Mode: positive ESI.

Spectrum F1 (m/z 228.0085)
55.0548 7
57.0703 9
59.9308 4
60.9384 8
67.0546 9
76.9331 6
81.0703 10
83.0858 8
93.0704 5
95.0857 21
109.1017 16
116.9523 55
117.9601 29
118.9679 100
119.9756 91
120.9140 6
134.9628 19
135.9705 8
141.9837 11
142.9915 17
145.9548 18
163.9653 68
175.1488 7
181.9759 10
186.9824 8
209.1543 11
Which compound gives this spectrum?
Likely inorganic or metal-containing ion. (p = 0.80). Retention time: 7.9 min.

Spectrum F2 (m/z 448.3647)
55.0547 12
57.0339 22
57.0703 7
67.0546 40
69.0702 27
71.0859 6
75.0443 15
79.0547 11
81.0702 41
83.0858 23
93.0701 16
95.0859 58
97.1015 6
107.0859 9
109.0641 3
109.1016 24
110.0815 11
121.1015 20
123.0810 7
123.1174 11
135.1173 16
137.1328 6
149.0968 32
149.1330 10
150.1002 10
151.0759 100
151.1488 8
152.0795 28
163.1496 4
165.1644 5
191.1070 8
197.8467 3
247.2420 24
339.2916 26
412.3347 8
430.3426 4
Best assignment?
[M+NH4]+ of C24H46O6; a weak lead is Diglyceryl monooleate, CCCCCCCCC=CCCCCCCCC(=O)OCC(O)COCC(O)CO or something close to it. Class: Glycerolipids. (p = 0.52). Retention time: 7.9 min.
Annotated peaks: 55.0547 = C4H7+ | 57.0339 = C3H5O+ | 57.0703 = C4H9+ | 67.0546 = C5H7+ | 69.0702 = C5H9+ | 71.0859 = C5H11+ | 75.0443 = C3H7O2+ | 79.0547 = C6H7+ | 81.0702 = C6H9+ | 83.0858 = C6H11+ | 93.0701 = C7H9+ | 95.0859 = C7H11+ | 97.1015 = C7H13+ | 107.0859 = C8H11+ | 109.1016 = C8H13+ | 121.1015 = C9H13+ | 123.0810 = C8H11O+ | 123.1174 = C9H15+ | 135.1173 = C10H15+ | 137.1328 = C10H17+ | 149.0968 = C10H13O+ | 149.1330 = C11H17+ | 151.0759 = C9H11O2+ | 151.1488 = C11H19+ | 165.1644 = C12H21+ | 191.1070 = C12H15O2+ | 339.2916 = C21H39O3+
Candidates for C24H46O6 [M+NH4]+, with the chance of each: 0.28 Diglyceryl monooleate, CCCCCCCCC=CCCCCCCCC(=O)OCC(O)COCC(O)CO | 0.09 [2-(2,3-dihydroxypropoxy)-3-hydroxypropyl] octadec-9-enoate, CCCCCCCCC=CCCCCCCCC(=O)OCC(CO)OCC(O)CO | 0.06 CCCCCCCCC=CCCCCCCCC(=O)OC(CO)COCC(O)CO | 0.57 none of these

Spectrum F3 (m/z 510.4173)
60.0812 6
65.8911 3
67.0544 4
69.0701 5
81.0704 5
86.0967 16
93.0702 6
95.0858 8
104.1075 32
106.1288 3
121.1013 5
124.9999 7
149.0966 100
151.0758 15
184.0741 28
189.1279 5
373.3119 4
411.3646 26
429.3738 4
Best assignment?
Ranked ion formulas (unconfirmed): C30H56NO5+ (87% of fragment height). Under C30H56NO5+: peaks explained: 429.3738 C29H49O2+, 411.3646 C29H47O+, 189.1279 C13H17O+, 151.0758 C9H11O2+, 149.0966 C10H13O+, 121.1013 C9H13+, 104.1075 C5H14NO+, 95.0858 C7H11+, 93.0702 C7H9+, 86.0967 C5H12N+, 81.0704 C6H9+, 69.0701 C5H9+, 60.0812 C3H10N+. Retention time: 7.9 min.

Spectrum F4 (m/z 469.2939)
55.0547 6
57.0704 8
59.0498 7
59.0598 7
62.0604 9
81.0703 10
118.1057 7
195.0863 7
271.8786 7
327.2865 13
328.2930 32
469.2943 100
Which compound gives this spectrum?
Composition C22H46O8P+; not identified further. A better scan would help confirm this. Retention time: 7.9 min.

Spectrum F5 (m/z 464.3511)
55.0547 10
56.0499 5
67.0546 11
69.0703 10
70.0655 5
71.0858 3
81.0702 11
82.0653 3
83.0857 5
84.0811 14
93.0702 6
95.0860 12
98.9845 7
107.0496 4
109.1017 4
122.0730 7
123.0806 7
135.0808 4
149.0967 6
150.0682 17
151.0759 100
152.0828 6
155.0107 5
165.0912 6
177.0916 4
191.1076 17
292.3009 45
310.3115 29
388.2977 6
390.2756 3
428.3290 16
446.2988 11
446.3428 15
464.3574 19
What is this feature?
Ion formula probably C24H51NO5P+. This ion alone may not settle the call. (p = 0.61). Retention time: 8.0 min.
Annotated peaks: 55.0547 = C4H7+ | 56.0499 = C3H6N+ | 67.0546 = C5H7+ | 69.0703 = C5H9+ | 70.0655 = C4H8N+ | 81.0702 = C6H9+ | 83.0857 = C6H11+ | 84.0811 = C5H10N+ | 93.0702 = C7H9+ | 95.0860 = C7H11+ | 98.9845 = H4O4P+ | 107.0496 = C7H7O+ | 109.1017 = C8H13+ | 123.0806 = C8H11O+ | 149.0967 = C10H13O+ | 151.0759 = C9H11O2+ | 155.0107 = C3H8O5P+ | 165.0912 = C10H13O2+ | 191.1076 = C12H15O2+ | 292.3009 = C20H38N+ | 310.3115 = C20H40NO+ | 388.2977 = C21H43NO3P+ loss of C3H8O2 | 428.3290 = C24H47NO3P+ loss of 2 H2O | 446.3428 = C24H49NO4P+ loss of H2O

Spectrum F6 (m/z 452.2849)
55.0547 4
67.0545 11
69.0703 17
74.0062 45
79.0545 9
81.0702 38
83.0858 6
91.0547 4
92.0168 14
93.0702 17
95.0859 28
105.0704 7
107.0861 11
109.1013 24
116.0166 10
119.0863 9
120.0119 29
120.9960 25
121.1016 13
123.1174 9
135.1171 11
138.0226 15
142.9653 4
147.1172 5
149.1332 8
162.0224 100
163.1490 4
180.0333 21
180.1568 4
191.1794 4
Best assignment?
[M+H]+ of C25H41NO4S; best candidate, uncertain: CC(=O)NC(CS(=O)CC=C(C)CCC=C(C)CCC=C(C)CCC=C(C)C)C(=O)O. (p = 0.53). Retention time: 8.0 min.
Annotated peaks: 55.0547 = C4H7+ | 67.0545 = C5H7+ | 69.0703 = C5H9+ | 74.0062 = C2H4NS+ | 79.0545 = C6H7+ | 81.0702 = C6H9+ | 83.0858 = C6H11+ | 91.0547 = C7H7+ | 92.0168 = C2H6NOS+ | 93.0702 = C7H9+ | 95.0859 = C7H11+ | 105.0704 = C8H9+ | 107.0861 = C8H11+ | 109.1013 = C8H13+ | 116.0166 = C4H6NOS+ | 119.0863 = C9H11+ | 120.0119 = C3H6NO2S+ | 120.9960 = C3H5O3S+ | 121.1016 = C9H13+ | 123.1174 = C9H15+ | 135.1171 = C10H15+ | 138.0226 = C3H8NO3S+ | 147.1172 = C11H15+ | 149.1332 = C11H17+ | 162.0224 = C5H8NO3S+ | 180.0333 = C5H10NO4S+
Candidates for C25H41NO4S [M+H]+, with the chance of each: 0.53 CC(=O)NC(CS(=O)CC=C(C)CCC=C(C)CCC=C(C)CCC=C(C)C)C(=O)O | 0.47 none of these

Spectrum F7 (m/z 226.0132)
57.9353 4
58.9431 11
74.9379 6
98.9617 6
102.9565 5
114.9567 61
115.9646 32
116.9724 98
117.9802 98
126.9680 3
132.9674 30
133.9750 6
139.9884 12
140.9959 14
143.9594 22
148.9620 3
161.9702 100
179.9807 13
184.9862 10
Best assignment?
Likely inorganic or metal-containing ion. (p = 0.80). Retention time: 8.0 min.

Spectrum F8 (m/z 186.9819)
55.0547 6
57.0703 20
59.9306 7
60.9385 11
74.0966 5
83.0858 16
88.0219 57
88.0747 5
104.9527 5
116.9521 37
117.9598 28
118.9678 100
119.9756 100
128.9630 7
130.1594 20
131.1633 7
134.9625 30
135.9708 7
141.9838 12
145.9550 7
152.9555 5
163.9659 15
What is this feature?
Likely inorganic or metal-containing ion. (p = 0.80). Retention time: 8.0 min.

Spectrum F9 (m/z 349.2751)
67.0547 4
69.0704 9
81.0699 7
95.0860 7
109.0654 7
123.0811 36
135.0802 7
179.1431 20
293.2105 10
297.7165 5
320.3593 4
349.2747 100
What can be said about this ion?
[M+H]+ of C22H36O3; a weak lead is 12,15-Epoxy-13,14-dimethyleicosa-10,12,14-trienoic acid, CCCCCc1oc(C=CCCCCCCCCC(=O)O)c(C)c1C or something close to it. (p = 0.52). Retention time: 8.0 min.
Annotated peaks: 67.0547 = C5H7+ | 69.0704 = C5H9+ | 81.0699 = C6H9+ | 95.0860 = C7H11+ | 109.0654 = C7H9O+ | 123.0811 = C8H11O+ | 135.0802 = C9H11O+ | 179.1431 = C12H19O+ | 293.2105 = C18H29O3+ loss of C4H8 | 349.2747 = C22H37O3+ (precursor)
Candidates for C22H36O3 [M+H]+, with the chance of each: 0.52 12,15-Epoxy-13,14-dimethyleicosa-10,12,14-trienoic acid, CCCCCc1oc(C=CCCCCCCCCC(=O)O)c(C)c1C | 0.48 none of these

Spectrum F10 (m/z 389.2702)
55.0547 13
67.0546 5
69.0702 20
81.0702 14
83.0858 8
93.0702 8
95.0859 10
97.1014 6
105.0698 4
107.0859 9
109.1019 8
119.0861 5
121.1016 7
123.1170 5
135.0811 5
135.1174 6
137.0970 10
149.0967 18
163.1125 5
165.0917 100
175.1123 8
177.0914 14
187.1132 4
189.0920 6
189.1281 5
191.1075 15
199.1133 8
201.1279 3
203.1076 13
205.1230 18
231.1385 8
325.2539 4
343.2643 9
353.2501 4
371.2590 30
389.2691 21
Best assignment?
Composition C24H37O4+; not identified further. A better scan would help confirm this. (p = 0.96). Retention time: 8.0 min.
Annotated peaks: 55.0547 = C4H7+ | 67.0546 = C5H7+ | 69.0702 = C5H9+ | 81.0702 = C6H9+ | 83.0858 = C6H11+ | 93.0702 = C7H9+ | 95.0859 = C7H11+ | 97.1014 = C7H13+ | 105.0698 = C8H9+ | 107.0859 = C8H11+ | 109.1019 = C8H13+ | 119.0861 = C9H11+ | 121.1016 = C9H13+ | 123.1170 = C9H15+ | 135.0811 = C9H11O+ | 135.1174 = C10H15+ | 137.0970 = C9H13O+ | 149.0967 = C10H13O+ | 163.1125 = C11H15O+ | 165.0917 = C10H13O2+ | 175.1123 = C12H15O+ | 177.0914 = C11H13O2+ | 189.0920 = C12H13O2+ | 189.1281 = C13H17O+ | 191.1075 = C12H15O2+ | 199.1133 = C14H15O+ | 203.1076 = C13H15O2+ | 205.1230 = C13H17O2+ | 231.1385 = C15H19O2+ | 325.2539 = C23H33O+ loss of CH2O2 + H2O | 343.2643 = C23H35O2+ loss of CH2O2 | 371.2590 = C24H35O3+ loss of H2O | 389.2691 = C24H37O4+ (precursor)

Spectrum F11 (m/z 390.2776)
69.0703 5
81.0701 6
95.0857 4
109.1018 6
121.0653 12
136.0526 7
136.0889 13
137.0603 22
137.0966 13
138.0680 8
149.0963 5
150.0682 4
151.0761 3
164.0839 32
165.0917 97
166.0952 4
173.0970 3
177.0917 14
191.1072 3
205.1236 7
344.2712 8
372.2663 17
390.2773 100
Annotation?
Neutral losses: H2O to 372.2663. Low-mass fragments fit 109.1018 C8H13+, 81.0701 C6H9+. Ranked ion formulas (unconfirmed): C20H41NO4P+ (97% of fragment height); C22H36N3O3+ (97% of fragment height). Retention time: 8.0 min.

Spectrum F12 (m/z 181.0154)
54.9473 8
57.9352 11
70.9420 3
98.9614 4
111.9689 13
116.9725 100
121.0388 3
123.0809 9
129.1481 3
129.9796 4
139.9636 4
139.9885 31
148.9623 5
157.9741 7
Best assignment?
Likely inorganic or metal-containing ion. (p = 0.80). Retention time: 8.1 min.

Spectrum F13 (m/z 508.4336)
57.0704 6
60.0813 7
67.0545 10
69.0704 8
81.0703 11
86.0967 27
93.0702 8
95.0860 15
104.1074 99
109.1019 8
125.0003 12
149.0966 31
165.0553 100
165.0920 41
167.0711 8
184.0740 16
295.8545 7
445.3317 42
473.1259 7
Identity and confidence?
Ion formula probably C31H58NO4+. Class: Prenol lipids. A better scan would help confirm this. (p = 0.89). Retention time: 8.1 min.
Annotated peaks: 57.0704 = C4H9+ | 67.0545 = C5H7+ | 69.0704 = C5H9+ | 81.0703 = C6H9+ | 93.0702 = C7H9+ | 95.0860 = C7H11+ | 109.1019 = C8H13+ | 149.0966 = C10H13O+ | 165.0553 = C9H9O3+ | 165.0920 = C10H13O2+ | 167.0711 = C9H11O3+

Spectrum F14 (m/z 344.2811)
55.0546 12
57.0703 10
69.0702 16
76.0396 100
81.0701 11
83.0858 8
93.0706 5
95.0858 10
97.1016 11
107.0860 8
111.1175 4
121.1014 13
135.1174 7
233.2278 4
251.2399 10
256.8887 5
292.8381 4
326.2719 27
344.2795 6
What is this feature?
Composition C19H38NO4+; not identified further. Class: Carboxylic acids and derivatives. A better scan would help confirm this. (p = 0.94). Retention time: 8.1 min.
Annotated peaks: 55.0546 = C4H7+ | 57.0703 = C4H9+ | 69.0702 = C5H9+ | 76.0396 = C2H6NO2+ | 81.0701 = C6H9+ | 83.0858 = C6H11+ | 93.0706 = C7H9+ | 95.0858 = C7H11+ | 97.1016 = C7H13+ | 107.0860 = C8H11+ | 111.1175 = C8H15+ | 121.1014 = C9H13+ | 135.1174 = C10H15+ | 233.2278 = C17H29+ | 326.2719 = C19H36NO3+ loss of H2O | 344.2795 = C19H38NO4+ (precursor)

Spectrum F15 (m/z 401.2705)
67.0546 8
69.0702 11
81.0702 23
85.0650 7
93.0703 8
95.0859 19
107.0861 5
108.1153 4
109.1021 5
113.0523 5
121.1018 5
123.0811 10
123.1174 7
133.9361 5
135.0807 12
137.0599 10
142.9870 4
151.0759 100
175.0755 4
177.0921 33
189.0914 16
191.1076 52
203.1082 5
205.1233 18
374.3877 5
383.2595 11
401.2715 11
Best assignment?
[M+H]+ of C25H36O4; best candidate, uncertain: 11'-carboxy-gamma-tocotrienol, CC(=CCCC1(C)CCc2cc(O)c(C)c(C)c2O1)CCC=C(C)CCC(=O)O. Class: Prenol lipids. (p = 0.55). Retention time: 8.1 min.
Annotated peaks: 67.0546 = C5H7+ | 69.0702 = C5H9+ | 81.0702 = C6H9+ | 85.0650 = C5H9O+ | 93.0703 = C7H9+ | 95.0859 = C7H11+ | 107.0861 = C8H11+ | 109.1021 = C8H13+ | 121.1018 = C9H13+ | 123.0811 = C8H11O+ | 123.1174 = C9H15+ | 135.0807 = C9H11O+ | 137.0599 = C8H9O2+ | 151.0759 = C9H11O2+ | 175.0755 = C11H11O2+ | 177.0921 = C11H13O2+ | 189.0914 = C12H13O2+ | 191.1076 = C12H15O2+ | 203.1082 = C13H15O2+ | 205.1233 = C13H17O2+ | 383.2595 = C25H35O3+ loss of H2O | 401.2715 = C25H37O4+ (precursor)
Candidates for C25H36O4 [M+H]+, with the chance of each: 0.55 11'-carboxy-gamma-tocotrienol, CC(=CCCC1(C)CCc2cc(O)c(C)c(C)c2O1)CCC=C(C)CCC(=O)O | 0.45 none of these

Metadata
Source: Mus musculus
MS platform: Q Exactive
Title: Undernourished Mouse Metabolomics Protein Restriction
